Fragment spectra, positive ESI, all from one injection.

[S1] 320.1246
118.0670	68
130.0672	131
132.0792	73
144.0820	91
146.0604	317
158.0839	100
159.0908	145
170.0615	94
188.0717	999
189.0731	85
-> [M+H]+ of C15H17N3O5; a weak lead is aspartyltryptophan, NC(CC(=O)O)C(=O)NC(Cc1c[nH]c2ccccc12)C(=O)O or something close to it. Estimated probability 0.62. Observed at 1.7 min.
Structure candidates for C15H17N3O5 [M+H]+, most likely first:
aspartyltryptophan, NC(CC(=O)O)C(=O)NC(Cc1c[nH]c2ccccc12)C(=O)O 62%
NC(CC(=O)NC(Cc1c[nH]c2ccccc12)C(=O)O)C(=O)O 4%
none of these 34%
Peak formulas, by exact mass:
144.0820 C10H10N+
146.0604 C9H8NO+
159.0908 C10H11N2+
188.0717 C11H10NO2+

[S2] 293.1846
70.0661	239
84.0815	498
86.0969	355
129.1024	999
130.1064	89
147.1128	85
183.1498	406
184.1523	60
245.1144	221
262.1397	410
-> Tentative composition C16H25N2O3+. This spectrum alone may not be enough to confirm it. Estimated probability 0.69. Observed at 2.9 min.
Peak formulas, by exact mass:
70.0661 C4H8N+
84.0815 C5H10N+
86.0969 C5H12N+
129.1024 C6H13N2O+
147.1128 C6H15N2O2+
183.1498 C10H19N2O+

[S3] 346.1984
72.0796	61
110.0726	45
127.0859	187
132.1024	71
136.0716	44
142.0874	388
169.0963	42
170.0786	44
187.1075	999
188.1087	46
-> [M+H]+ of C15H27N3O6; a weak lead is Asp-Val-Leu, CC(C)CC(NC(=O)C(NC(=O)C(N)CC(=O)O)C(C)C)C(=O)O or something close to it. Class: Polypeptides. Estimated probability 0.51. Observed at 2.9 min.
Structure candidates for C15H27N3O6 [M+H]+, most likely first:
Asp-Val-Leu, CC(C)CC(NC(=O)C(NC(=O)C(N)CC(=O)O)C(C)C)C(=O)O 10%
Asp-Val-Ile, CCC(C)C(NC(=O)C(NC(=O)C(N)CC(=O)O)C(C)C)C(=O)O 8%
none of these 82%
Peak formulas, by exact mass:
72.0796 C4H10N+
127.0859 C6H11N2O+
132.1024 C6H14NO2+
136.0716 C3H10N3O3+
142.0874 C7H12NO2+
169.0963 C8H13N2O2+
170.0786 C3H12N3O5+
187.1075 C8H15N2O3+

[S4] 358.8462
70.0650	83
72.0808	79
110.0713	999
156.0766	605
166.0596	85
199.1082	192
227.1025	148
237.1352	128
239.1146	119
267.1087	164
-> Low-mass fragments fit 72.0808 C4H10N+, 70.0650 C4H8N+. Observed at 2.9 min.

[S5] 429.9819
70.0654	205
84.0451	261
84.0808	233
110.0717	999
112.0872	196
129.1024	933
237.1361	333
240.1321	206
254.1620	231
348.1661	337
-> Low-mass fragments fit 84.0808 C5H10N+, 84.0451 C4H6NO+, 70.0654 C4H8N+. Often a marker: 84.0808 (lysine or pipecolate immonium), 84.0451 (glutamate or glutamine fragment), 70.0654 (proline immonium); isomers are possible. Observed at 3.0 min.

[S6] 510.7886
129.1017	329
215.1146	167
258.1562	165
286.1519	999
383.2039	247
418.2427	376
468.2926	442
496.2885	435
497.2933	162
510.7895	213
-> Unknown. Observed at 3.1 min.

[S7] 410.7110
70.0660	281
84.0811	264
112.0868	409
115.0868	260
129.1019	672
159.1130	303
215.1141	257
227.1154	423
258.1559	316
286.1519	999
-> Low-mass fragments fit 115.0868 C5H11N2O+, 84.0811 C5H10N+, 70.0660 C4H8N+. Often a marker: 84.0811 (lysine or pipecolate immonium), 70.0660 (proline immonium); isomers are possible. Observed at 3.1 min.

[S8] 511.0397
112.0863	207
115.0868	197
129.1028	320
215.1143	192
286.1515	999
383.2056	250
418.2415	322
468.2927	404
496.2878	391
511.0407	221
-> Low-mass fragments fit 115.0868 C5H11N2O+. Observed at 3.1 min.

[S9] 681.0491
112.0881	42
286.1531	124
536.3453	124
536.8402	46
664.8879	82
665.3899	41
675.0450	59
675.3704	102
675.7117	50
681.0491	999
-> No confident match or formula. Observed at 3.1 min.

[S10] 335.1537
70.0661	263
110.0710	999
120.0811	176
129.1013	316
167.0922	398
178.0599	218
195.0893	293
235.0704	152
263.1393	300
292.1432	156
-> Low-mass fragments fit 120.0811 C8H10N+, 70.0661 C4H8N+. Often a marker: 120.0811 (phenylalanine immonium), 70.0661 (proline immonium); isomers are possible. Observed at 3.1 min.

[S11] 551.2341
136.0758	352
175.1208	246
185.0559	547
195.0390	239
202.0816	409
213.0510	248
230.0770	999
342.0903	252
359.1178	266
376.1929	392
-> No confident match or formula. Observed at 3.1 min.

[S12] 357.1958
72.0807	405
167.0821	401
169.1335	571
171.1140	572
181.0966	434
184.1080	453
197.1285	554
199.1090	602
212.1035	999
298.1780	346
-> Low-mass fragments fit 72.0807 C4H10N+. Observed at 3.2 min.

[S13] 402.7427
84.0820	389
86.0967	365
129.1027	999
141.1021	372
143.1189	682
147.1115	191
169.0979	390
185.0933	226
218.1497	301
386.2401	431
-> Low-mass fragments fit 147.1115 C6H15N2O2+, 143.1189 C7H15N2O+, 86.0967 C5H12N+, 84.0820 C5H10N+. Often a marker: 86.0967 (leucine or isoleucine immonium), 84.0820 (lysine or pipecolate immonium); isomers are possible. Observed at 3.2 min.

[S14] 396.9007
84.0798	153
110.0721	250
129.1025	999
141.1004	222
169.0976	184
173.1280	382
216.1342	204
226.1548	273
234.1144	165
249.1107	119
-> Low-mass fragments fit 84.0798 C5H10N+. Often a marker: 84.0798 (lysine or pipecolate immonium); isomers are possible. Observed at 3.2 min.

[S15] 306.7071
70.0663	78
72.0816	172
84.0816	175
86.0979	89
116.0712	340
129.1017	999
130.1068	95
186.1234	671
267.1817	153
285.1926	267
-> Low-mass fragments fit 84.0816 C5H10N+, 72.0816 C4H10N+, 70.0663 C4H8N+. Often a marker: 84.0816 (lysine or pipecolate immonium); isomers are possible. Observed at 3.2 min.

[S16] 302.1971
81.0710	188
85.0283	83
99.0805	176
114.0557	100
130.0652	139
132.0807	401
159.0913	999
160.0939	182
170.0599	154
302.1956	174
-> Tentative composition C15H28NO5+. This spectrum alone may not be enough to confirm it. Much of the strong signal is not assigned to this ion. Observed at 3.2 min.

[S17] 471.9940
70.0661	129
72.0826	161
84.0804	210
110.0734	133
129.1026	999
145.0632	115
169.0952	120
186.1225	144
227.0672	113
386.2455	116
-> Low-mass fragments fit 84.0804 C5H10N+, 70.0661 C4H8N+. Often a marker: 84.0804 (lysine or pipecolate immonium); isomers are possible. Observed at 3.3 min.

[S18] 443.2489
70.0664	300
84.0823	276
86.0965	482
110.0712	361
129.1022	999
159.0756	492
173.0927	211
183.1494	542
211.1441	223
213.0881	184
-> Low-mass fragments fit 86.0965 C5H12N+, 70.0664 C4H8N+. Often a marker: 86.0965 (leucine or isoleucine immonium), 70.0664 (proline immonium); isomers are possible. Observed at 3.3 min.

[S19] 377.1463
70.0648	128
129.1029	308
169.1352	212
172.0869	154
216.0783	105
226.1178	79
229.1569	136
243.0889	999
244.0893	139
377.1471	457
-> [M+H]+ of C17H20N4O6; best candidate, uncertain: Riboflavin, Cc1cc2nc3c(=O)[nH]c(=O)nc-3n(CC(O)C(O)C(O)CO)c2cc1C. Class: Pteridines and derivatives. Estimated probability 0.67. Observed at 3.3 min.
Structure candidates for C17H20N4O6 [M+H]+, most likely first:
Riboflavin, Cc1cc2nc3c(=O)[nH]c(=O)nc-3n(CC(O)C(O)C(O)CO)c2cc1C 67%
Cc1cc2nc3[nH]c(=O)n(CC(O)C(O)C(O)CO)c(=O)c3nc2cc1C 10%
Cc1cc2nc(-c3nnco3)c(=O)n(CC(O)C(O)C(O)CO)c2cc1C 7%
Cc1cccc2c1nc1c(=O)n(C)c(=O)nc-1n2CC(O)C(O)C(O)CO 4%
none of these 12%
Peak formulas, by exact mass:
70.0648 C4H8N+
129.1029 C6H13N2O+
172.0869 C10H10N3+
226.1178 C10H16N3O3+
377.1471 C17H21N4O6+ precursor

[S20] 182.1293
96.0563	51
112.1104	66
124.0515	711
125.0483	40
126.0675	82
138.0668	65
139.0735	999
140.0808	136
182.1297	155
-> Candidate ion formulas, none certain: C9H16N3O+, score 0.26. Observed at 3.3 min.

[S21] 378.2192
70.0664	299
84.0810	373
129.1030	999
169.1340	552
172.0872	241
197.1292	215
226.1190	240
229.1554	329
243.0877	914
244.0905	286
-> Low-mass fragments fit 84.0810 C5H10N+, 70.0664 C4H8N+. Often a marker: 84.0810 (lysine or pipecolate immonium), 70.0664 (proline immonium); isomers are possible. Observed at 3.3 min.

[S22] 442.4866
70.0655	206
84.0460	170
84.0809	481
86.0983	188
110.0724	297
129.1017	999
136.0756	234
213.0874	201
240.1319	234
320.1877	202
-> Low-mass fragments fit 84.0809 C5H10N+, 70.0655 C4H8N+. Often a marker: 84.0809 (lysine or pipecolate immonium), 70.0655 (proline immonium); isomers are possible. Observed at 3.3 min.

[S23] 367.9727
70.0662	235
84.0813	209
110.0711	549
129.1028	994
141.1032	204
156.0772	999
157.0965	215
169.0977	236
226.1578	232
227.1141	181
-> Low-mass fragments fit 141.1032 C7H13N2O+, 84.0813 C5H10N+, 70.0662 C4H8N+. Often a marker: 84.0813 (lysine or pipecolate immonium), 70.0662 (proline immonium); isomers are possible. Observed at 3.3 min.

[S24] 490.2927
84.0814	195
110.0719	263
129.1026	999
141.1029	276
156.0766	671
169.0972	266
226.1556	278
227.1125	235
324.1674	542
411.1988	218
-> Low-mass fragments fit 84.0814 C5H10N+. Often a marker: 84.0814 (lysine or pipecolate immonium); isomers are possible. Observed at 3.3 min.

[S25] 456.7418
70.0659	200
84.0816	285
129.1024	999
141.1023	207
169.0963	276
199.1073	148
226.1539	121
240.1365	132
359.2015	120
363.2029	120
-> Low-mass fragments fit 84.0816 C5H10N+, 70.0659 C4H8N+. Often a marker: 84.0816 (lysine or pipecolate immonium), 70.0659 (proline immonium); isomers are possible. Observed at 3.4 min.

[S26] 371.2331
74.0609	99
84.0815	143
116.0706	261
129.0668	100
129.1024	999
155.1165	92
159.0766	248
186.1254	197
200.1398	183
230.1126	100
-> Low-mass fragments fit 116.0706 C5H10NO2+, 84.0815 C5H10N+, 74.0609 C3H8NO+. Candidate ion formulas, none certain: C22H31N2O3+, score 0.20. Observed at 3.4 min.

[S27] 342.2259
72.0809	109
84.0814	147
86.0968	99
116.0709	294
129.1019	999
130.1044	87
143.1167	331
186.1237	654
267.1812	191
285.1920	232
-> Low-mass fragments fit 116.0709 C5H10NO2+, 86.0968 C5H12N+, 84.0814 C5H10N+, 72.0809 C4H10N+. Observed at 3.4 min.

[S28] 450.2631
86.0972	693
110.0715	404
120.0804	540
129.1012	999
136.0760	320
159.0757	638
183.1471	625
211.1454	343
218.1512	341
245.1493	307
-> Tentative composition C21H41NO7P+. This spectrum alone may not be enough to confirm it. Observed at 3.4 min.

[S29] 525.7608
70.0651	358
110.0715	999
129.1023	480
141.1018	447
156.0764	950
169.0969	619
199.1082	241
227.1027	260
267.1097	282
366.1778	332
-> Low-mass fragments fit 70.0651 C4H8N+. Often a marker: 70.0651 (proline immonium); isomers are possible. Observed at 3.4 min.

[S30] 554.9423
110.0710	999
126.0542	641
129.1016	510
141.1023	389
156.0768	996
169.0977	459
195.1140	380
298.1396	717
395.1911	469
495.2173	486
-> No confident match or formula. Observed at 3.4 min.

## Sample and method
Source given for the study: food metagenome
MS platform: maXis
Preparation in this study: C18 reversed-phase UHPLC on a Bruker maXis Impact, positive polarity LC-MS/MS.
This injection: method: maXis Impact C18 RP-UHPLC positive mode; setting: food; material: boneless chuck roast
Dataset: GFOP CMI workshop test data
Accession: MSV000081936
